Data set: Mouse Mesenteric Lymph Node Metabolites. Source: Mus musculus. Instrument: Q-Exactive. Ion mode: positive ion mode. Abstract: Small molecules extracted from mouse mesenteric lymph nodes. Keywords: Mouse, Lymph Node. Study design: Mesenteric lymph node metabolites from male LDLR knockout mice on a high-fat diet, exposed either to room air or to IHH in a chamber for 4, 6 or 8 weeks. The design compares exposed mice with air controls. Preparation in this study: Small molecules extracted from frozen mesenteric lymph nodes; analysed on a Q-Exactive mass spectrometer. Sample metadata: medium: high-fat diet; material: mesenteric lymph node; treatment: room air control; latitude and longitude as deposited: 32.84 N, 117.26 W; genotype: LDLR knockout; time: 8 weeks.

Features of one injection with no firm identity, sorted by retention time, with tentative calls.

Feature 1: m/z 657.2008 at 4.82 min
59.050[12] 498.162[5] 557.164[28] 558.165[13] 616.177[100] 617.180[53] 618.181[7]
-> Low-mass fragments fit 59.050 C3H7O+.

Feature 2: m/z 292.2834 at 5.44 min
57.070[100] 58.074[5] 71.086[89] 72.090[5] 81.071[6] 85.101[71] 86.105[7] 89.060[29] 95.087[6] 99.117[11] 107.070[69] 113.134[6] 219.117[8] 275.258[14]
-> Peaks explained: 107.070 C4H11O3+, 85.101 C6H13+, 71.086 C5H11+, 57.070 C4H9+. [M+NH4]+ of C16H34O3; probably 2-(2-dodecoxyethoxy)ethanol, CCCCCCCCCCCCOCCOCCO or a near isomer. Likely class: Organooxygen compounds.
Structure candidates for C16H34O3 [M+NH4]+, most likely first: 2-(2-dodecoxyethoxy)ethanol, CCCCCCCCCCCCOCCOCCO 0.74; 2-[2-(10-methylundecoxy)ethoxy]ethanol, CC(C)CCCCCCCCCOCCOCCO 0.03; not listed 0.23

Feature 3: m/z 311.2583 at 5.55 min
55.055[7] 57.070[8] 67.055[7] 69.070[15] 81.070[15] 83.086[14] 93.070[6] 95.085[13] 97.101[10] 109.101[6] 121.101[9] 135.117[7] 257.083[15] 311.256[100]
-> Composition C19H35O3+; not identified further.

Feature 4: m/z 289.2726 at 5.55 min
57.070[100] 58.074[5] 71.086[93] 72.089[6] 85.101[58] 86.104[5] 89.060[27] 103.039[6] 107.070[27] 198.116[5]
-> Likely formula C17H36O3 ([M+H]+, ion C17H37O3+). A better scan would help confirm this.
Structure candidates for C17H36O3 [M+H]+, most likely first: 2-(2-tridecoxyethoxy)ethanol, CCCCCCCCCCCCCOCCOCCO 0.22; not listed 0.78

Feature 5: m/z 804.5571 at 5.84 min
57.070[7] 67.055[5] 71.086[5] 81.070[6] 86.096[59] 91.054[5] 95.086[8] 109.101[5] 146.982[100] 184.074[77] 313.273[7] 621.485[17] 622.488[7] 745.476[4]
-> Likely formula C44H80NO8P ([M+Na]+, ion C44H80NNaO8P+). Likely class: Glycerophospholipids.

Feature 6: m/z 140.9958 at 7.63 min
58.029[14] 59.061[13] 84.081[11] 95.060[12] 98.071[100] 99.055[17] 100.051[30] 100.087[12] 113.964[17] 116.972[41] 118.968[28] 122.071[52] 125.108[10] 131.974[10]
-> Unknown.

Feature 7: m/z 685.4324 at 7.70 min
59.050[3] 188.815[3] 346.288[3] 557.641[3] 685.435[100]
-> Composition C42H63NaO4P+; not identified further. This ion alone may not settle the call.

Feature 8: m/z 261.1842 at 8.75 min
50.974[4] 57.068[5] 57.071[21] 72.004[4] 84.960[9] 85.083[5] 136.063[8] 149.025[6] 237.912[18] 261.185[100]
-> Tentative composition C17H25O2+.
